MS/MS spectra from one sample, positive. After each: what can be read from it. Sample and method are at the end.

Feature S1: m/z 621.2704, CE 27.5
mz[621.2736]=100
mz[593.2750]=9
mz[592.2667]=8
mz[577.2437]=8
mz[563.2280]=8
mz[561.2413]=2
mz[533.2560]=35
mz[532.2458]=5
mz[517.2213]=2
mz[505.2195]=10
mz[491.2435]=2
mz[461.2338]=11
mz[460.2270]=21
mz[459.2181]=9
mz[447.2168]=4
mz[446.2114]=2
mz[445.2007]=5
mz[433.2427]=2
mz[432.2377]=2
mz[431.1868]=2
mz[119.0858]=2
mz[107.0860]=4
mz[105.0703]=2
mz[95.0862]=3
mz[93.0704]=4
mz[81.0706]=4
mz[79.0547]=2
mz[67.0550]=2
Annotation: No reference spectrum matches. Formula: undetermined. Losses from the precursor: CO to 593.2750, C6H10O5 to 459.2181. By mass alone: 107.0860 C8H11+, 95.0862 C7H11+, 93.0704 C7H9+, 81.0706 C6H9+, 79.0547 C6H7+.

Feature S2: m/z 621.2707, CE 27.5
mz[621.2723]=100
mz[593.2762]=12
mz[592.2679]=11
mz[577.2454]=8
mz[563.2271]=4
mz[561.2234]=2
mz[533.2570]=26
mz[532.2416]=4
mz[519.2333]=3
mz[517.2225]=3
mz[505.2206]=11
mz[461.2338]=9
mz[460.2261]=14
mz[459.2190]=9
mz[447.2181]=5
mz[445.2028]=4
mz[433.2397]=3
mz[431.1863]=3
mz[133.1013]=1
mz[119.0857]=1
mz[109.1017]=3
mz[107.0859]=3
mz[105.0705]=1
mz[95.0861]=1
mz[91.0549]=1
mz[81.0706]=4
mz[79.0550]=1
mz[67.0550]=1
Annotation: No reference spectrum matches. Formula: undetermined. Losses from the precursor: CO to 593.2762, C6H10O5 to 459.2190. By mass alone: 109.1017 C8H13+, 107.0859 C8H11+, 95.0861 C7H11+, 81.0706 C6H9+.

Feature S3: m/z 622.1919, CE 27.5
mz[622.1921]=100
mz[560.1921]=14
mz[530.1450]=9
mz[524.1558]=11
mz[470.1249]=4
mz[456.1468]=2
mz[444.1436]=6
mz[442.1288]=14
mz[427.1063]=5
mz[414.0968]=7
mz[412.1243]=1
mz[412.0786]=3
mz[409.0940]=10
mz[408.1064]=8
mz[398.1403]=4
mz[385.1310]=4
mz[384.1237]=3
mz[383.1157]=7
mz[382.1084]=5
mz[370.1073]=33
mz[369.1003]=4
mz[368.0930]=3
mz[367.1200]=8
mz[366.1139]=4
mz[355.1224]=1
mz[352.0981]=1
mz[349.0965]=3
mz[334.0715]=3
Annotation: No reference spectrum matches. Formula candidates: C32H32NO12+, score 0.51. Losses from the precursor: C6H12O6 to 442.1288.

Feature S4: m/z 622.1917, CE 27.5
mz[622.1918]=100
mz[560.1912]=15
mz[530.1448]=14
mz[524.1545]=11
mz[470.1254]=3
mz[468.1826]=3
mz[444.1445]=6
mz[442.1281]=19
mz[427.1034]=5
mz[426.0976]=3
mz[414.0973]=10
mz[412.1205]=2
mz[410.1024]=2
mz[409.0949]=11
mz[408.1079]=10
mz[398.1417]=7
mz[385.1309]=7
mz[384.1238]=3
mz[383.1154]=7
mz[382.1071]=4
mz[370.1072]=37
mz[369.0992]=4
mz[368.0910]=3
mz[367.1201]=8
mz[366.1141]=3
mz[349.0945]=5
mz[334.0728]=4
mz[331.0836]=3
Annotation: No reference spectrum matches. Formula candidates: C32H32NO12+, score 0.53. Under C32H32NO12+: fragments: 560.1912 C31H30NO9+, 442.1281 C26H20NO6+, 370.1072 C23H16NO4+. Losses from the precursor: C6H12O6 to 442.1281.

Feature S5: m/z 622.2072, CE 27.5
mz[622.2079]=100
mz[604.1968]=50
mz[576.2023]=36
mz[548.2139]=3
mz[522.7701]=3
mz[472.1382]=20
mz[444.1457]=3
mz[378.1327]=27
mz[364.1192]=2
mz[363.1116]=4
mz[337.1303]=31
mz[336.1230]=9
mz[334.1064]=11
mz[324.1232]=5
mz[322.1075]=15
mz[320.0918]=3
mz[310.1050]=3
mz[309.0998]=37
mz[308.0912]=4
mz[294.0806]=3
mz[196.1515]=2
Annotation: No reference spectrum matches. Formula candidates: C36H32NO9+, score 0.88. Losses from the precursor: H2O to 604.1968, CH2O2 to 576.2023.

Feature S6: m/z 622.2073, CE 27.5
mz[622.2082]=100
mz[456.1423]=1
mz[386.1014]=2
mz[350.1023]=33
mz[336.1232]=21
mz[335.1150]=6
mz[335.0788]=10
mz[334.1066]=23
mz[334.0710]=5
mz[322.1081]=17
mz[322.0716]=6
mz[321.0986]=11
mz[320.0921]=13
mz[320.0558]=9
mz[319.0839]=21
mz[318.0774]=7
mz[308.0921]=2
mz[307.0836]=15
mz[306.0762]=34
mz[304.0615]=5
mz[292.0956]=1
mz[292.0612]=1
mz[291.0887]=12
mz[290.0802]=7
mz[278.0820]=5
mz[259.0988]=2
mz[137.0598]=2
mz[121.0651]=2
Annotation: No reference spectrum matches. Formula candidates: C36H32NO9+, score 0.51. Under C36H32NO9+: assigned ions: 350.1023 C20H16NO5+, 306.0762 C18H12NO4+.

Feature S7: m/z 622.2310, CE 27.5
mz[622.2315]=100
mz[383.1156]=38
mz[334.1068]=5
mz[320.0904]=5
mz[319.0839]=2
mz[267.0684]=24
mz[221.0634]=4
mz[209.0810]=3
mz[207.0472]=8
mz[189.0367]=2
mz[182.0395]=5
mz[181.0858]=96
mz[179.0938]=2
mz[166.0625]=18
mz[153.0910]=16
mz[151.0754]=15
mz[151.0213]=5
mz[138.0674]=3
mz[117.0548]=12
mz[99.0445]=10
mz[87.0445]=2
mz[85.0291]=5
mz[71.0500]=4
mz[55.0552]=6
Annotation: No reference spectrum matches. Formula candidates: C30H40NO11S+, score 0.40. By mass alone: 117.0548 C5H9O3+, 99.0445 C5H7O2+, 85.0291 C4H5O2+.

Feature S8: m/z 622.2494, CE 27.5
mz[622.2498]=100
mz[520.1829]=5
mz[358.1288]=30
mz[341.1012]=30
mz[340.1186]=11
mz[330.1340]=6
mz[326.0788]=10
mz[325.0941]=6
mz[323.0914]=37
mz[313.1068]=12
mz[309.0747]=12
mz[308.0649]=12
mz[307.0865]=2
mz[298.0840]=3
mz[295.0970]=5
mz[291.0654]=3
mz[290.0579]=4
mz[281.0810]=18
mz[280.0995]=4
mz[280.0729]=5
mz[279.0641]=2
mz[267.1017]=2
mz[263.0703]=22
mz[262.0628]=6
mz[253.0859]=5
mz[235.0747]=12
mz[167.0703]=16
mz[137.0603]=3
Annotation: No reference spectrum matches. Formula candidates: C30H40NO13+, score 0.74. By mass alone: 137.0603 C8H9O2+.

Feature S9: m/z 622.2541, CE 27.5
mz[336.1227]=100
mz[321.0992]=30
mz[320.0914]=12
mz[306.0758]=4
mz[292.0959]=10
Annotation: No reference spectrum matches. Formula candidates: C36H36N3O7+, score 0.12.

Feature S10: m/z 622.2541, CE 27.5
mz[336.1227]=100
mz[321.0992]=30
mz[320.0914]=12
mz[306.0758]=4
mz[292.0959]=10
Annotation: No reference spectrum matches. Formula candidates: C36H36N3O7+, score 0.12.

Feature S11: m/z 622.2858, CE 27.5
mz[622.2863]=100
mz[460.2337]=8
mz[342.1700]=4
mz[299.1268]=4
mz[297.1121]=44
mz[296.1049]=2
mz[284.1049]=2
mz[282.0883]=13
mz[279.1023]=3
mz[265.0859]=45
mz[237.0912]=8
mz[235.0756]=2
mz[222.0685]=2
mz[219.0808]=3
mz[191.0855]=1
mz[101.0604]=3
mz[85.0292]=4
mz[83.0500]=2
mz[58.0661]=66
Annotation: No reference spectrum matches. Formula: undetermined. Losses from the precursor: C6H10O5 to 460.2337. By mass alone: 101.0604 C5H9O2+.

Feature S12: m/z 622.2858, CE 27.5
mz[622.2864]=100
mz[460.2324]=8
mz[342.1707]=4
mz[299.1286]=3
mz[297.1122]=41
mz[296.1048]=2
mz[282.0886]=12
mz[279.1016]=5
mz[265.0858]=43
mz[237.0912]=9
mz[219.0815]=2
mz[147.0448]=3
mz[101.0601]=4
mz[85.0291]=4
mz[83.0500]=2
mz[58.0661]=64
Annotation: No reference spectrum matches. Formula: undetermined. Losses from the precursor: C6H10O5 to 460.2324. By mass alone: 101.0601 C5H9O2+, 85.0291 C4H5O2+.

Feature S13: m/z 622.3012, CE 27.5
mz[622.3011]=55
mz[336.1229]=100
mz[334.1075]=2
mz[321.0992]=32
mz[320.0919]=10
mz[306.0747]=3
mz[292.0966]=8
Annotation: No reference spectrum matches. Formula candidates: C35H44NO9+, score 0.51.

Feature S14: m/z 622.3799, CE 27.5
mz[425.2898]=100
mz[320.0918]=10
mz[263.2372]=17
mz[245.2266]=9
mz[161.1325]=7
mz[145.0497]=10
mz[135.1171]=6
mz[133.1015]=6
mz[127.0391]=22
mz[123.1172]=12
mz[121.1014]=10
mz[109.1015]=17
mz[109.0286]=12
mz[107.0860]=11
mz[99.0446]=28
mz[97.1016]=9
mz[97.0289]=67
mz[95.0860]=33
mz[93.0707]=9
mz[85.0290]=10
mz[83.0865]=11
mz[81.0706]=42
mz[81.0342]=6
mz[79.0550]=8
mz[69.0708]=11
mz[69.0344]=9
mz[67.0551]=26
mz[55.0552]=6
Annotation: Tentatively CCCCCC=CCC=CCCCCCCCC(=O)OCC1OC(OC2OC(CO)C(O)C(O)C2O)C(O)C(O)C1O or a related isomer (C30H52O12, [M+NH4]+). Estimated probability 0.52.
Possible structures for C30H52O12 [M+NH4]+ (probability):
  CCCCCC=CCC=CCCCCCCCC(=O)OCC1(OC2OC(CO)C(O)C(O)C2O)OC(CO)C(O)C1O, p=6%
  CCCCCC=CCC=CCCCCCCCC(=O)OCC1OC(OC2(CO)OC(CO)C(O)C2O)C(O)C(O)C1O, p=6%
  CCCCCC=CCC=CCCCCCCCC(=O)OCC1OC(CO)(OC2OC(CO)C(O)C(O)C2O)C(O)C1O, p=3%
  CCCCCC=CCC=CCCCCCCCC(=O)OCC1OC(OC2OC(CO)C(O)C(O)C2O)C(O)C(O)C1O, p=3%
  other, p=82%

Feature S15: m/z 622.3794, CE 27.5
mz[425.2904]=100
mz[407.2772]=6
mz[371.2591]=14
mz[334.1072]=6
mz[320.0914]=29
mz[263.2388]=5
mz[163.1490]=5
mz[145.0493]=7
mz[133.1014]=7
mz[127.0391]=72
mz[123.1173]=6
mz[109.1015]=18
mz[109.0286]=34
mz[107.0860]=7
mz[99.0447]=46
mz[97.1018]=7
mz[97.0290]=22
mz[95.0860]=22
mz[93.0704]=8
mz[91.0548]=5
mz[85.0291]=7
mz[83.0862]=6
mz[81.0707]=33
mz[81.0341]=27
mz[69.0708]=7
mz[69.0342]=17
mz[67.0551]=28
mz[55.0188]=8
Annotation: Peaks explained: 425.2904 C24H41O6+, 127.0391 C6H7O3+, 109.0286 C6H5O2+, 99.0447 C5H7O2+, 81.0707 C6H9+, 67.0551 C5H7+. Tentatively CCCCCC=CCC=CCCCCCCCC(=O)OCC1OC(OC2OC(CO)C(O)C(O)C2O)C(O)C(O)C1O or a related isomer (C30H52O12, [M+NH4]+). Estimated probability 0.52.
Possible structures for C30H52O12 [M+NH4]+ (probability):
  CCCCCC=CCC=CCCCCCCCC(=O)OCC1(OC2OC(CO)C(O)C(O)C2O)OC(CO)C(O)C1O, p=6%
  CCCCCC=CCC=CCCCCCCCC(=O)OCC1OC(OC2(CO)OC(CO)C(O)C2O)C(O)C(O)C1O, p=6%
  CCCCCC=CCC=CCCCCCCCC(=O)OCC1OC(CO)(OC2OC(CO)C(O)C(O)C2O)C(O)C1O, p=3%
  CCCCCC=CCC=CCCCCCCCC(=O)OCC1OC(OC2OC(CO)C(O)C(O)C2O)C(O)C(O)C1O, p=3%
  other, p=82%

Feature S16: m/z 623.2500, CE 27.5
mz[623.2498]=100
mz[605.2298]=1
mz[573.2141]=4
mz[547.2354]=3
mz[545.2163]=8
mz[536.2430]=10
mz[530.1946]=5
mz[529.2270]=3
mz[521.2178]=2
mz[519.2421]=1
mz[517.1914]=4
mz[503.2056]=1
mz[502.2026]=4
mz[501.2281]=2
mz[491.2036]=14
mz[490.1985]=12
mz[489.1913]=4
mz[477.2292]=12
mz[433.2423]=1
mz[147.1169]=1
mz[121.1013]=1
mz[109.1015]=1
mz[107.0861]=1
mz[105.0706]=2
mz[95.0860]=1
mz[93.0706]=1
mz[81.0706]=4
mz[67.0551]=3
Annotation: Main product ions: 573.2141 C34H29N4O5+, 536.2430 C34H34NO5+, 502.2026 C33H28NO4+, 490.1985 C27H28N3O6+. Ion formula probably C35H35N4O7+. Estimated probability 0.82.

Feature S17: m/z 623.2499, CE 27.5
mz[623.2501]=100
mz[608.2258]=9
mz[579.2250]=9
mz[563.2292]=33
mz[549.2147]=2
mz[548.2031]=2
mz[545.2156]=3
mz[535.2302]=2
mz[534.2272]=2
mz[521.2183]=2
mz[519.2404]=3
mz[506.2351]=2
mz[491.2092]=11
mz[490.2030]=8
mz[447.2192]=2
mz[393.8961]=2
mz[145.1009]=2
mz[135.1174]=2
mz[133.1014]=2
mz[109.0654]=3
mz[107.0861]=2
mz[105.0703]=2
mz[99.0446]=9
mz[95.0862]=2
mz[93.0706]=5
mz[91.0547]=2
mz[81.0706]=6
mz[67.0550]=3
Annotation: Ion formula probably C35H35N4O7+. Estimated probability 0.56.

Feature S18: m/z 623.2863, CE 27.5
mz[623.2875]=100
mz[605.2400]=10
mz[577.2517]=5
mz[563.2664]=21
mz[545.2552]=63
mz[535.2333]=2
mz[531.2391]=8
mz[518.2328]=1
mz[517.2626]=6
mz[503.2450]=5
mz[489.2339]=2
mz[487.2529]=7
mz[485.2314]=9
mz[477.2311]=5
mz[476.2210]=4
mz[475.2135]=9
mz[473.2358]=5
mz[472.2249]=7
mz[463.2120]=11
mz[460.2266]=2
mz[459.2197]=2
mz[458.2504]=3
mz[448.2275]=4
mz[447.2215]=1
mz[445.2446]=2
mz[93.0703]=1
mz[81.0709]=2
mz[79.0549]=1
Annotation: Likely formula C36H38N4O6 ([M+H]+, ion C36H39N4O6+). Class: Tetrapyrroles and derivatives. Estimated probability 0.71.
Possible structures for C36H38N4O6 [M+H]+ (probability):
  C=Cc1c(C)c2cc3nc(cc4nc(cc5[nH]c(cc1[nH]2)c(C)c5C(C)OC(C)=O)C(C)=C4CCC(=O)O)C(CCC(=O)O)=C3C, p=20%
  C=Cc1c(C)c2cc3nc(cc4nc(cc5[nH]c(cc1[nH]2)c(C)c5CCC(=O)O)C(CCC(=O)O)=C4C)C(C)=C3C(C)OC(C)=O, p=16%
  CC1=C(CCC(=O)O)c2cc3nc(cc4[nH]c(cc5[nH]c(cc1n2)c(C)c5C(C)C=O)c(C)c4C(C)C=O)C(C)=C3CCC(=O)O, p=5%
  other, p=59%

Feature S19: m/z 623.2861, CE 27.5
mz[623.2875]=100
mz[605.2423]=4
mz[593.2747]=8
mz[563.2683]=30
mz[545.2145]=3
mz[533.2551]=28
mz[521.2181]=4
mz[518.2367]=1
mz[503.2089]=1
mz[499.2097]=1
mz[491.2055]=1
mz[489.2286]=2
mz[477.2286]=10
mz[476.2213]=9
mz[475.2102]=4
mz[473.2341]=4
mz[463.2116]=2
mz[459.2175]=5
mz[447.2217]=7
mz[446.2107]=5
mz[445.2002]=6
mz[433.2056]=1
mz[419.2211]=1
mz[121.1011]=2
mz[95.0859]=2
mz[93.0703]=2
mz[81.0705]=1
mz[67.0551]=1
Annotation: Peaks explained: 593.2747 C35H37N4O5+, 533.2551 C33H33N4O3+, 476.2213 C32H30NO3+, 445.2002 C28H29O5+. Likely formula C36H38N4O6 ([M+H]+, ion C36H39N4O6+). Class: Tetrapyrroles and derivatives. Estimated probability 0.90.

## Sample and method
Species named by the depositors: Coptis chinensis
MS platform: Q Exactive
Study: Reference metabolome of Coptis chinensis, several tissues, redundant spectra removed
